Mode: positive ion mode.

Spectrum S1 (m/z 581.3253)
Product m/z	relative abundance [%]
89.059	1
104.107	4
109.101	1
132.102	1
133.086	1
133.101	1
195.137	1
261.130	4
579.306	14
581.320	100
Fragments with one fitting formula: 132.102 C6H14NO2+, 109.101 C8H13+, 104.107 C5H14NO+, 89.059 C4H9O2+. Commonly read as 104.107 (choline), though other structures fit. Formula: undetermined. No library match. tR 7.8 min.

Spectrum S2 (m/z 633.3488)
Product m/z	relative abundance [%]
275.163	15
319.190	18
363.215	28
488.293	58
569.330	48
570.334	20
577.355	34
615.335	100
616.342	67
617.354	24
C31H53O13+; most likely C31H52O13 as [M+H]+. No structure assigned. A better scan would help confirm this. Estimated probability 0.89. tR 6.3 min.
Peak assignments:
- 616.342 C31H52O12+•
- 615.335 C31H51O12+ loss of H2O
- 577.355 C29H53O11+ loss of C2O2
- 569.330 C30H49O10+ loss of CH2O2 + H2O
- 363.215 C21H31O5+
- 319.190 C19H27O4+
- 275.163 C17H23O3+

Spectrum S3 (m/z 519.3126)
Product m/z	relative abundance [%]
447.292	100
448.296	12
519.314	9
C24H48NaO10+; most likely C24H48O10 as [M+Na]+. No structure assigned. Class: Carboxylic acids and derivatives. Estimated probability 0.85. tR 6.2 min.
Chance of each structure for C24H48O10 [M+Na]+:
- 0.22 CC(O)COC(C)COC(C)COC(C)COC(C)COC(C)COC(C)COCCC(=O)O
- 0.04 CC(O)COC(C)COC(C)COC(C)COC(C)COC(C)COC(C)COC(C)C(=O)O (in silico)
- 0.03 CCCCCCCOCCOCCOCCOCCOCCOCCOCCOCCC(=O)O
- 0.03 CC(CO)OCC(C)OCC(C)OCC(C)OCC(C)OCC(C)OCC(C)OCCC(=O)O (in silico)
- 0.68 something else

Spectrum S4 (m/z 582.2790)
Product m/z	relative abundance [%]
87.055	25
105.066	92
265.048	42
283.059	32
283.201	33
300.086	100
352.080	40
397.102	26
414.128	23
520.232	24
Fragments with one fitting formula: 105.066 C3H9N2O2+, 87.055 C3H7N2O+. Ranked ion formulas (unconfirmed): C31H40N3O8+ (score 0.17, explains 96%). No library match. tR 6.3 min.

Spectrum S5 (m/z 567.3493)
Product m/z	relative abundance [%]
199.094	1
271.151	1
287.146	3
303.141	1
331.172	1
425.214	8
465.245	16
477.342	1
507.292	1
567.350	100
Ranked ion formulas (unconfirmed): C29H52NaO9+ (score 0.37, explains 100%). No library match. tR 7.3 min.

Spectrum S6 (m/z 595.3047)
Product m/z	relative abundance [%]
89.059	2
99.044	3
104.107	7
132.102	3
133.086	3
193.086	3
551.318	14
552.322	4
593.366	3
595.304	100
Fragments with one fitting formula: 132.102 C6H14NO2+, 104.107 C5H14NO+, 89.059 C4H9O2+. Commonly read as 104.107 (choline), 89.059 (polyethylene glycol unit), though other structures fit. Formula: undetermined. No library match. tR 6.7 min.

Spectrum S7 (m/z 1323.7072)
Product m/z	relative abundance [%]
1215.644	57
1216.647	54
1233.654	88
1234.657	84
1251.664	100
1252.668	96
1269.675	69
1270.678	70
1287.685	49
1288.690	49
Neutral losses: 2 H2O to 1287.685, 3 H2O to 1269.675. Formula: undetermined. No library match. tR 6.5 min.

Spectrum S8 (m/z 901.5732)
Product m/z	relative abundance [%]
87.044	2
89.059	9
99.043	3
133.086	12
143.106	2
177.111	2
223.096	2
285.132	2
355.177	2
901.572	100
Fragments with one fitting formula: 89.059 C4H9O2+, 87.044 C4H7O2+. Commonly read as 89.059 (polyethylene glycol unit), though other structures fit. Formula: undetermined. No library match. tR 6.7 min.

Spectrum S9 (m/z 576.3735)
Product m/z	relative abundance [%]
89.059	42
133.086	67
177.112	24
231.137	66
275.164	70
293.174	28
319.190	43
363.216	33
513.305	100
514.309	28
Fragments with one fitting formula: 89.059 C4H9O2+. Commonly read as 89.059 (polyethylene glycol unit), though other structures fit. Formula: undetermined. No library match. tR 6.1 min.

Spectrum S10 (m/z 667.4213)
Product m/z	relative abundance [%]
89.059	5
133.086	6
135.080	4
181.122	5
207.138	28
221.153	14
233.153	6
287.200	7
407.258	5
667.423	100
Ranked ion formulas (unconfirmed): C40H59O8+ (score 0.61, explains 92%). Top candidate: [M+H]+ of C40H58O8. Assuming C40H59O8+: fragment formulas: 407.258 C27H35O3+, 287.200 C19H27O2+, 233.153 C15H21O2+, 221.153 C14H21O2+, 207.138 C13H19O2+, 181.122 C11H17O2+, 135.080 C9H11O+. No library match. tR 6.0 min.

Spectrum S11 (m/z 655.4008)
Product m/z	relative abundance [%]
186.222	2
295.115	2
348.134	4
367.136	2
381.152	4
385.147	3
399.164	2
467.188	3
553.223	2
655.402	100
Ion formula probably C33H60NaO11+. This ion alone may not settle the call. Estimated probability 0.66. tR 7.4 min.
Peak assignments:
- 655.402 precursor
- 385.147 C16H26NaO9+
- 381.152 C17H26NaO8+
- 367.136 C16H24NaO8+
- 295.115 C13H20NaO6+

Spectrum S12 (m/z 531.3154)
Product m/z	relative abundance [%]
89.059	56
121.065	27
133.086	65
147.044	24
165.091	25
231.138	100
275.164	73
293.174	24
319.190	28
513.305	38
Ion formula probably C27H47O10+. Estimated probability 0.58. tR 6.1 min.
Chance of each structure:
- 0.10 peloruside A, CCC(C=C(C)C1CC(OC)CC(O)C(C)(C)C2(O)OC(CC(OC)C(O)C(=O)O1)CC(OC)C2O)CO as [M+H-H2O]+
- 0.06 C=CCOCCOCCOCCOCCOCCOCCOCCOCCOCCOc1ccccc1 as [M+H]+
- 0.84 something else
Peak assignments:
- 513.305 C27H45O9+ loss of H2O
- 293.174 C17H25O4+
- 275.164 C17H23O3+
- 231.138 C15H19O2+
- 165.091 C10H13O2+
- 147.044 C9H7O2+
- 121.065 C8H9O+
- 89.059 C4H9O2+

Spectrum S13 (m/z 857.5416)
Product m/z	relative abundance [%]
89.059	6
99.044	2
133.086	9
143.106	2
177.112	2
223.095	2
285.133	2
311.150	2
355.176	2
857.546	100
Fragments with one fitting formula: 89.059 C4H9O2+. Commonly read as 89.059 (polyethylene glycol unit), though other structures fit. Formula: undetermined. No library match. tR 6.6 min.

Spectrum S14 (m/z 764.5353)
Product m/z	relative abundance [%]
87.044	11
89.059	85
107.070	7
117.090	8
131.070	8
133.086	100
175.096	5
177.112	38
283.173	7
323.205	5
Ion formula probably C36H78NO15+. Class: Organooxygen compounds. Estimated probability 0.65. tR 6.6 min.
Chance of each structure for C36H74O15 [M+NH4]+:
- 0.43 CCCCCCCCOCCOCCOCCOCCOCCOCCOCCOCCOCCOCCOCCOCCOCCOCCO
- 0.57 something else
Peak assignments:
- 323.205 C15H31O7+
- 283.173 C12H27O7+
- 177.112 C8H17O4+
- 175.096 C8H15O4+
- 131.070 C6H11O3+
- 117.090 C6H13O2+
- 107.070 C4H11O3+
- 89.059 C4H9O2+
- 87.044 C4H7O2+

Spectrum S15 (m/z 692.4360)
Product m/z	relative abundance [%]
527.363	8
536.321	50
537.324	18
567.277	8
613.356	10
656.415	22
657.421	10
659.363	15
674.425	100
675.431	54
Ion formula probably C38H62NO10+. Estimated probability 0.71. tR 6.4 min.
Peak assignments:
- 675.431 C38H61NO9+•
- 674.425 C38H60NO9+ loss of H2O
- 656.415 C38H58NO8+ loss of 2 H2O
- 536.321 C29H46NO8+

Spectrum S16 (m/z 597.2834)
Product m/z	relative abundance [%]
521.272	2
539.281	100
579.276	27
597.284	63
Ranked ion formulas (unconfirmed): C32H46NaO7S+ (score 0.58, explains 83%). Top candidate: [M+Na]+ of C32H46O7S. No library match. tR 5.9 min.

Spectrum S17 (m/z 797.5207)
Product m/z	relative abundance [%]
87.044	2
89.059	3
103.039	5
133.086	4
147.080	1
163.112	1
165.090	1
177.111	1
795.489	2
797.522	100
Fragments with one fitting formula: 163.112 C11H15O+, 103.039 C4H7O3+, 89.059 C4H9O2+, 87.044 C4H7O2+. Commonly read as 89.059 (polyethylene glycol unit), though other structures fit. Formula: undetermined. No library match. tR 7.6 min.

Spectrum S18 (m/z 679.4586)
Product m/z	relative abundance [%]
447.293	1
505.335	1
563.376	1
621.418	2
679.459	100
Likely PPG (11), CC(O)COC(C)COC(C)COC(C)COC(C)COC(C)COC(C)COC(C)COC(C)COC(C)COC(C)CO (C33H68O12, [M+Na]+). Class: Organooxygen compounds. This ion alone may not settle the call. Estimated probability 0.86. tR 8.1 min.
Peak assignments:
- 679.459 precursor
- 563.376 C27H56NaO10+
- 505.335 C24H50NaO9+
- 447.293 C21H44NaO8+

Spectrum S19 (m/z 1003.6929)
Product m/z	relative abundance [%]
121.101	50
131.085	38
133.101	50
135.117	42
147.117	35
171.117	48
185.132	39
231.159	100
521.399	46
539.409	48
Fragments with one fitting formula: 171.117 C13H15+, 147.117 C11H15+, 135.117 C10H15+, 131.085 C10H11+, 121.101 C9H13+. Formula: undetermined. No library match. tR 6.9 min.

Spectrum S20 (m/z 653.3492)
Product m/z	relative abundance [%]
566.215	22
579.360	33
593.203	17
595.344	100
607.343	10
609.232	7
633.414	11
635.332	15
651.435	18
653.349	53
Ion formula probably C32H54NaO12+. This ion alone may not settle the call. tR 7.9 min.

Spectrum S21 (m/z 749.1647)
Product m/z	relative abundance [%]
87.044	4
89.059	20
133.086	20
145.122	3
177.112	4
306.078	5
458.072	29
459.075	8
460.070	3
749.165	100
Ion formula probably C37H37N2O9S3+. Class: Benzene and substituted derivatives. Estimated probability 0.87. tR 6.6 min.
Peak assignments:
- 749.165 precursor
- 458.072 C22H20NO6S2+
- 306.078 C15H16NO4S+
- 145.122 C8H17O2+
- 87.044 C4H7O2+

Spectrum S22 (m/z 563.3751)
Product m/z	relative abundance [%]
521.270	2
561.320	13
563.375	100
The ion is C27H56NaO10+. This ion alone may not settle the call. tR 6.7 min.

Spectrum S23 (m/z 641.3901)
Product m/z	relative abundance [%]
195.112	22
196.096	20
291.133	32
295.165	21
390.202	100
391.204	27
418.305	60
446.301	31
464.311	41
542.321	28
[M+H]+ of C35H52N4O7; a weak lead is CCCCCCC=CCC(=O)NC(C(=O)NC1C=CC(=O)NC(C(C)C)C(=O)N(C)C(Cc2ccc(O)cc2)C(=O)OC1)C(C)C or something close to it. Class: Peptidomimetics. Estimated probability 0.52. tR 8.0 min.
Chance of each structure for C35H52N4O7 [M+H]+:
- 0.40 CCCCCCC=CCC(=O)NC(C(=O)NC1C=CC(=O)NC(C(C)C)C(=O)N(C)C(Cc2ccc(O)cc2)C(=O)OC1)C(C)C
- 0.60 something else
Peak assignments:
- 542.321 C30H44N3O6+ loss of C5H9NO
- 464.311 C25H42N3O5+
- 446.301 C25H40N3O4+
- 418.305 C24H40N3O3+
- 390.202 C20H28N3O5+
- 295.165 C15H23N2O4+
- 291.133 C15H19N2O4+
- 196.096 C10H14NO3+
- 195.112 C10H15N2O2+

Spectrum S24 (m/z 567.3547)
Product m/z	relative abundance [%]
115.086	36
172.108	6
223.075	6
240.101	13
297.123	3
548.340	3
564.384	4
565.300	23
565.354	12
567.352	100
Fragments with one fitting formula: 172.108 C7H14N3O2+, 115.086 C5H11N2O+. Formula: undetermined. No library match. tR 7.8 min.

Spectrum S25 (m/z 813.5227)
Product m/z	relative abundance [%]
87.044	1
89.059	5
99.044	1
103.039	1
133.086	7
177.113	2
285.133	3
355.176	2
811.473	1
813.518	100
Fragments with one fitting formula: 103.039 C4H7O3+, 89.059 C4H9O2+, 87.044 C4H7O2+. Commonly read as 89.059 (polyethylene glycol unit), though other structures fit. Formula: undetermined. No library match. tR 6.6 min.

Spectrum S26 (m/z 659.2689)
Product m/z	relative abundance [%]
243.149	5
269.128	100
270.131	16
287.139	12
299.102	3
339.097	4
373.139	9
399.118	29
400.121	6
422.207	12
C35H39N4O9+; most likely C35H38N4O9 as [M+H]+. No structure assigned. Class: Tetrapyrroles and derivatives. Estimated probability 0.84. tR 7.7 min.
Peak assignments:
- 422.207 C24H28N3O4+
- 399.118 C20H19N2O7+
- 373.139 C19H21N2O6+
- 287.139 C16H19N2O3+
- 269.128 C16H17N2O2+
- 243.149 C15H19N2O+

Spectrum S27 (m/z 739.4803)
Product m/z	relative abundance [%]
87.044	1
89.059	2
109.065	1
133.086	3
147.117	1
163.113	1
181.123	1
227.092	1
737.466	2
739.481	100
Ion formula probably C35H72NaO14+. This ion alone may not settle the call. Estimated probability 0.71. tR 7.0 min.
Peak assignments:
- 739.481 precursor
- 227.092 C11H15O5+
- 181.123 C11H17O2+
- 147.117 C11H15+
- 109.065 C7H9O+
- 89.059 C4H9O2+
- 87.044 C4H7O2+

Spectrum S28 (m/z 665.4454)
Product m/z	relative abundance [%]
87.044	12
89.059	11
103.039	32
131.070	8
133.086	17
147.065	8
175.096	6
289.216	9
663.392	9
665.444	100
Fragments with one fitting formula: 131.070 C6H11O3+, 103.039 C4H7O3+, 89.059 C4H9O2+, 87.044 C4H7O2+. Commonly read as 89.059 (polyethylene glycol unit), though other structures fit. Ranked ion formulas (unconfirmed): C34H65O12+ (score 0.31, explains 90%). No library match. tR 7.5 min.

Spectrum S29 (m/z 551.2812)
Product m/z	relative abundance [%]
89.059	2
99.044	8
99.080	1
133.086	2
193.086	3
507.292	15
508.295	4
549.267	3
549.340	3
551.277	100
Neutral losses: CO2 to 507.292. Fragments with one fitting formula: 99.080 C6H11O+, 89.059 C4H9O2+. Commonly read as 89.059 (polyethylene glycol unit), though other structures fit. Ranked ion formulas (unconfirmed): C24H43N2O12+ (score 0.20, explains 83%). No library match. tR 6.6 min.

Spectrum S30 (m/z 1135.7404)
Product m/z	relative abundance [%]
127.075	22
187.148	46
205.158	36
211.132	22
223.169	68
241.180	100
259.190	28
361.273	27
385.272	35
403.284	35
Fragments with one fitting formula: 127.075 C7H11O2+. Formula: undetermined. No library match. tR 6.9 min.

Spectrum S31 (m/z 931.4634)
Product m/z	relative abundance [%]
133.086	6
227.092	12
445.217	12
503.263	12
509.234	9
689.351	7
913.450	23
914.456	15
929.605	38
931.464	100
Neutral losses: H2O to 913.450. Formula: undetermined. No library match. tR 7.7 min.

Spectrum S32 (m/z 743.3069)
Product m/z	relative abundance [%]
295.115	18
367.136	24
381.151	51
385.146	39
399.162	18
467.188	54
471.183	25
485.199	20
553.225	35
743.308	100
C33H52NaO17+; most likely C33H52O17 as [M+Na]+. No structure assigned. Estimated probability 0.80. tR 8.0 min.
Chance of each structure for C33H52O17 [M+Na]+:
- 0.16 COC(=O)CC(C)OC(=O)CC(C)OC(=O)CC(C)OC(=O)CC(C)OC(=O)CC(C)OC(=O)CC(C)OC(=O)CC(C)OC(=O)CC(C)O (in silico)
- 0.84 something else
Peak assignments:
- 743.308 precursor
- 471.183 C20H32NaO11+
- 399.162 C17H28NaO9+
- 385.146 C16H26NaO9+
- 381.151 C17H26NaO8+
- 367.136 C16H24NaO8+
- 295.115 C13H20NaO6+

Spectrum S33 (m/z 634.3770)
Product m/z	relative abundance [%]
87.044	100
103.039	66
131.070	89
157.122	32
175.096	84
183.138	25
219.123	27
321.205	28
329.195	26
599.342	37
Ion formula probably C31H56NO12+. The call may need more than this one scan. Estimated probability 0.60. tR 7.2 min.
Peak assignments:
- 599.342 C31H51O11+ loss of H2O + NH3
- 329.195 C17H29O6+
- 321.205 C19H29O4+
- 219.123 C10H19O5+
- 183.138 C11H19O2+
- 175.096 C8H15O4+
- 157.122 C9H17O2+
- 131.070 C6H11O3+
- 103.039 C4H7O3+
- 87.044 C4H7O2+

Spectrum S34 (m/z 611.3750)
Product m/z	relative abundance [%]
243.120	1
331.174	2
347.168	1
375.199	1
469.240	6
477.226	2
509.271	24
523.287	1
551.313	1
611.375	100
C31H56NaO10+; most likely C31H56O10 as [M+Na]+. No structure assigned. This ion alone may not settle the call. Estimated probability 0.71. tR 7.4 min.
Peak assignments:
- 611.375 precursor
- 509.271 C25H42NaO9+
- 469.240 C22H38NaO9+
- 331.174 C16H27O7+
- 243.120 C10H20NaO5+

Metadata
Organism: Ostreopsis
Mass spectrometer: LTQ Orbitrap Elite
Method: HCD 25 fragmentation
Extract: PPL solid phase extraction at pH 8
Material: culture supernatant
Dataset: Non-targted LC-MS/MS of Ostreopsis exometabolome from culture PPL extracts and PLTX standard
Repository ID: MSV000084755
